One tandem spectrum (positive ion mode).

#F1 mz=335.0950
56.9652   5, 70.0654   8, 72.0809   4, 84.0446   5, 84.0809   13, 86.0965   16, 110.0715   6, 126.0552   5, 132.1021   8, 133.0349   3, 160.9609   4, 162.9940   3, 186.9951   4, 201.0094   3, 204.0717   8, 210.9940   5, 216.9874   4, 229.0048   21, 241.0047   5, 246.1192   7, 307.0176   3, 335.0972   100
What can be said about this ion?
Small ions: 132.1021 C6H14NO2+, 126.0552 C6H8NO2+, 110.0715 C5H8N3+, 86.0965 C5H12N+, 84.0809 C5H10N+, 84.0446 C4H6NO+, 72.0809 C4H10N+, 70.0654 C4H8N+. Formula: undetermined. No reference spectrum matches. Elutes at 0.4 min.

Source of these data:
Organism: Mus musculus
MS platform: Q Exactive
Treatment: uninfected control
Time: 12 days post infection
Material: colon contents
Method: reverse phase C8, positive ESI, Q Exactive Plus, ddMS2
Study: Mice GIMap Large-Intestine Positive
Accession: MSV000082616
